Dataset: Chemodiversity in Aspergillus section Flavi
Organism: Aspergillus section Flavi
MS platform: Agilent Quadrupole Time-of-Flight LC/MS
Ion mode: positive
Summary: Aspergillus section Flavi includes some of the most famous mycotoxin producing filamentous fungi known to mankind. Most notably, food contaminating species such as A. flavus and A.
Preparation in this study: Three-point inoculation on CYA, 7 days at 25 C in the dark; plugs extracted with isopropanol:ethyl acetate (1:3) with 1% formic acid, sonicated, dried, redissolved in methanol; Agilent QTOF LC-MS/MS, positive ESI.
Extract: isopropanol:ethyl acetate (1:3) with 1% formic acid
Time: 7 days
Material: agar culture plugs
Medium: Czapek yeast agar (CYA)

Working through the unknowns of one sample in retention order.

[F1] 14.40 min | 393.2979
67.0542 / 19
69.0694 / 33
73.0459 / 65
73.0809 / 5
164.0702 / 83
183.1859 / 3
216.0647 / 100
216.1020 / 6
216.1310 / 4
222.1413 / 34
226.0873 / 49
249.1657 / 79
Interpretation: Tentative composition C24H41O4+. This scan alone may not settle the call. Much of the strong signal is not assigned to this ion.

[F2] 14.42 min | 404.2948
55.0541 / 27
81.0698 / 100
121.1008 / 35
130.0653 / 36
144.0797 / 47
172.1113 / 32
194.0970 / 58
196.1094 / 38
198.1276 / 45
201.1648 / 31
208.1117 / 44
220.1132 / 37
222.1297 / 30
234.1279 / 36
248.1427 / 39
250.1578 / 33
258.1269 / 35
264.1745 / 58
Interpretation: Ion C28H38NO+, likely [M+H]+ of C28H37NO; structure open. This scan alone may not settle the call. Confidence 0.82.
Possible structures for C28H37NO [M+H]+ (probability): C=C(C)C1=C(c2c[nH]c3ccccc23)C2C(C)CCC3(C)C(C)CCC(O)C23CC1 0.11; CC1CCC2(C)C(C)CCC(O)C23CCC2=C(c4c[nH]c5cccc(c45)C2(C)C)C13 0.03; not listed 0.86
Peak assignments: 55.0541 = C4H7+; 81.0698 = C6H9+; 121.1008 = C9H13+; 130.0653 = C9H8N+; 144.0797 = C10H10N+; 172.1113 = C12H14N+; 194.0970 = C14H12N+; 198.1276 = C14H16N+; 201.1648 = C15H21+; 208.1117 = C15H14N+; 220.1132 = C16H14N+; 234.1279 = C17H16N+; 248.1427 = C18H18N+; 250.1578 = C18H20N+; 264.1745 = C19H22N+

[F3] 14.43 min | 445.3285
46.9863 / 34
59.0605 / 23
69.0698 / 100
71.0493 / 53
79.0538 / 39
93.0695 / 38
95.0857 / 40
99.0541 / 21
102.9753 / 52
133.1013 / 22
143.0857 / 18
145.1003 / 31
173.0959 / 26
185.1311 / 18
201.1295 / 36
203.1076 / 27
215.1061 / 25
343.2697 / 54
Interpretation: Tentative composition C28H45O4+. This scan alone may not settle the call. Confidence 0.86.
Possible structures for C28H44O4 [M+H]+ (probability): CC(C)C(C)C=CC(C)C1CCC2C3=CC(O)C45CC(O)CCC4(C)C3(CCC21C)OO5 0.12; 5,9-Epidioxy-3-hydroxyergost-7-en-6-one, CC(C)C(C)CCC(C)C1CCC2C3=CC(=O)C45CC(O)CCC4(C)C3(CCC21C)OO5 0.06; not listed 0.82
Peak assignments: 69.0698 = C5H9+; 71.0493 = C4H7O+; 79.0538 = C6H7+; 93.0695 = C7H9+; 95.0857 = C7H11+; 133.1013 = C10H13+; 143.0857 = C11H11+; 145.1003 = C11H13+; 173.0959 = C12H13O+; 185.1311 = C14H17+; 203.1076 = C13H15O2+; 215.1061 = C14H15O2+

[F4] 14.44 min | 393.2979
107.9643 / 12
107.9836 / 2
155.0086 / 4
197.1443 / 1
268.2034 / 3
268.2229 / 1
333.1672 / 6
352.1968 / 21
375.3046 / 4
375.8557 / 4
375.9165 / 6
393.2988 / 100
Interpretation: Tentative composition C24H41O4+. This scan alone may not settle the call.

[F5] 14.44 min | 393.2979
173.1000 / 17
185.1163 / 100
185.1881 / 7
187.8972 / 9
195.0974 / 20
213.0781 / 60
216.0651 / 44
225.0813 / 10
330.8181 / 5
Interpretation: Tentative composition C24H41O4+. This scan alone may not settle the call. Much of the strong signal is not assigned to this ion.

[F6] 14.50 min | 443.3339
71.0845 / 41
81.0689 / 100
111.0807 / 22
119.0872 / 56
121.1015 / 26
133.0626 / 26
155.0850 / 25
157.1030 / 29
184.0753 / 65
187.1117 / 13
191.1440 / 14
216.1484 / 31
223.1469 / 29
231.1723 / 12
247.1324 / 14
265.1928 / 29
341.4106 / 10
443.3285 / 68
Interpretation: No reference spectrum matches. No confident formula. Small ions: 155.0850 C12H11+, 121.1015 C9H13+, 71.0845 C5H11+.

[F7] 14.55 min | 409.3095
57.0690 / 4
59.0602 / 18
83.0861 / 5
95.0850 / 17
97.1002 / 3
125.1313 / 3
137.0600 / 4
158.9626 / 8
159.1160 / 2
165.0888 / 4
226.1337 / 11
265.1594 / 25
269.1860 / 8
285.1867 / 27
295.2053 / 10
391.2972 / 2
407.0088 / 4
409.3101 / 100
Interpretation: Tentative composition C28H41O2+. Confidence 0.59.
Possible structures for C28H40O2 [M+H]+ (probability): ganodesterone, CC(C)C(C)C=CC(C)C1CCC2C3=CC(=O)C4=CC(=O)CCC4(C)C3CCC21C 0.05; CC(C)C(C)C=CC(C)C1CCC2C3C=CC4=CC(=O)C5OC5C4(C)C3CCC12C 0.04; 3-hydroxyl-(22E, 24R)-ergosta-5,8,14,22-tetraen-7-one, CC(C)C(C)C=CC(C)C1CC=C2C3=C(CCC21C)C1(C)CCC(O)CC1=CC3=O 0.03; not listed 0.88
Peak assignments: 57.0690 = C4H9+; 83.0861 = C6H11+; 95.0850 = C7H11+; 97.1002 = C7H13+; 125.1313 = C9H17+; 137.0600 = C8H9O2+; 159.1160 = C12H15+; 265.1594 = C19H21O+; 295.2053 = C21H27O+; 391.2972 = C28H39O+; 409.3101 = precursor

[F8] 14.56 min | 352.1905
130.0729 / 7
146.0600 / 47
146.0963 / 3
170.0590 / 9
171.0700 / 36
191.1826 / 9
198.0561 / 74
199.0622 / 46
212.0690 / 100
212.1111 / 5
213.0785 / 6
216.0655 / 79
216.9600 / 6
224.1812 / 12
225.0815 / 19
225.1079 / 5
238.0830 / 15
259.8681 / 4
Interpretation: The ion is C22H26NO3+. This scan alone may not settle the call. Confidence 0.93.
Peak assignments: 146.0600 = C9H8NO+; 170.0590 = C11H8NO+; 198.0561 = C12H8NO2+; 212.0690 = C13H10NO2+; 216.0655 = C12H10NO3+

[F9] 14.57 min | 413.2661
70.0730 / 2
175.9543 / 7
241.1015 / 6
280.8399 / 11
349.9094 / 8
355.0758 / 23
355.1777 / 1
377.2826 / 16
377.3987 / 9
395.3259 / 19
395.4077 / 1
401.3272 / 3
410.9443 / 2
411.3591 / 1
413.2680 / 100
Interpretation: The ion is C24H38NaO4+. This scan alone may not settle the call.

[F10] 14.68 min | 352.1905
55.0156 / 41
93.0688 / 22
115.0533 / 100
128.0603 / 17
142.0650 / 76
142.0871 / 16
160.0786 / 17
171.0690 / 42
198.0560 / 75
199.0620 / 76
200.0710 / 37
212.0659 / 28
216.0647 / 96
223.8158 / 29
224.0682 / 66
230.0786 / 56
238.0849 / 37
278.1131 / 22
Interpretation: The ion is C22H26NO3+. This scan alone may not settle the call. Confidence 0.95.
Peak assignments: 93.0688 = C7H9+; 115.0533 = C9H7+; 142.0650 = C10H8N+; 142.0871 = C7H12NO2+; 198.0560 = C12H8NO2+; 200.0710 = C12H10NO2+; 216.0647 = C12H10NO3+; 238.0849 = C15H12NO2+

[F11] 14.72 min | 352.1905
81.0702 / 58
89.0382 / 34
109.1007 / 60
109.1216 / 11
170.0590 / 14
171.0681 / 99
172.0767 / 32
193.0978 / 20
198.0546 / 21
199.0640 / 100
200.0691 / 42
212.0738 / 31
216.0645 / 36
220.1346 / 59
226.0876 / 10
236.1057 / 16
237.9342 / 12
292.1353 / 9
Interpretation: The ion is C22H26NO3+. This scan alone may not settle the call. Confidence 0.94.
Peak assignments: 81.0702 = C6H9+; 89.0382 = C7H5+; 109.1007 = C8H13+; 170.0590 = C11H8NO+; 172.0767 = C11H10NO+; 198.0546 = C12H8NO2+; 216.0645 = C12H10NO3+; 226.0876 = C14H12NO2+; 236.1057 = C16H14NO+

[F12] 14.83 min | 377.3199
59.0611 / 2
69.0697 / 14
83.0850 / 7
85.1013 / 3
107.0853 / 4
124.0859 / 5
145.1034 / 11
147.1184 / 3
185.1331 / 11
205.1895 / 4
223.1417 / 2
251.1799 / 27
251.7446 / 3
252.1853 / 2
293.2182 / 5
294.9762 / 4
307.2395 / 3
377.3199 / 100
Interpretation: The ion is C28H41+. This scan alone may not settle the call. Confidence 0.91.
Peak assignments: 69.0697 = C5H9+; 83.0850 = C6H11+; 85.1013 = C6H13+; 107.0853 = C8H11+; 185.1331 = C14H17+; 251.1799 = C19H23+; 307.2395 = C23H31+; 377.3199 = precursor

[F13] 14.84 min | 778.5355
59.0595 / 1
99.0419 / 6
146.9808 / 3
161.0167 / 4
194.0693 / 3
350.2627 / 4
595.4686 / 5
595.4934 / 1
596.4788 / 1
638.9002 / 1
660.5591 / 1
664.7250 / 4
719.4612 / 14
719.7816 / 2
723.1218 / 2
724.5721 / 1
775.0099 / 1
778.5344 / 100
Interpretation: Ion C42H78NNaO8P+, likely [M+Na]+ of C42H78NO8P; structure open. Confidence 0.81.
Peak assignments: 99.0419 = C3H8NaO2+; 146.9808 = C2H5NaO4P+; 660.5591 = C41H74NO5+; 719.4612 = C39H69NaO8P+; 778.5344 = precursor

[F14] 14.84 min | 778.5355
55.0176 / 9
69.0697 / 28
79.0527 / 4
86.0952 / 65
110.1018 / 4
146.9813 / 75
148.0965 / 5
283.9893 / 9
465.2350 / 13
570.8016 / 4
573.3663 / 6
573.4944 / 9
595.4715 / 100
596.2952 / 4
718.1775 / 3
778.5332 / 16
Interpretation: Likely the lipid PC 34:3 (C42H78NO8P, [M+Na]+). Confidence 0.83.
Peak assignments: 55.0176 = C3H3O+; 69.0697 = C5H9+; 86.0952 = C5H12N+; 146.9813 = C2H5NaO4P+; 148.0965 = C6H14NO3+; 465.2350 = C23H39NaO6P+; 573.3663 = C32H55NaO5P+; 778.5332 = precursor

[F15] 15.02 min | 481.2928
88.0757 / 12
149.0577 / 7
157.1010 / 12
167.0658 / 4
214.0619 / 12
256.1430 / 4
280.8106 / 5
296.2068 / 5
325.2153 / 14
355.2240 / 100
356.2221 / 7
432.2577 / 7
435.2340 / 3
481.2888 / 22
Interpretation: Ion C28H42NaO5+, likely [M+Na]+ of C28H42O5; structure open. This scan alone may not settle the call. Confidence 0.72.
Possible structures for C28H42O5 [M+Na]+ (probability): Chaxine B, CC(C)C(C)C=CC(C)C1CCC2C(=CC(=O)OC3(C)CCC(O)CC3=O)C(=O)CCC21C 0.29; not listed 0.71
Peak assignments: 149.0577 = C7H10NaO2+; 157.1010 = C12H13+; 481.2888 = precursor
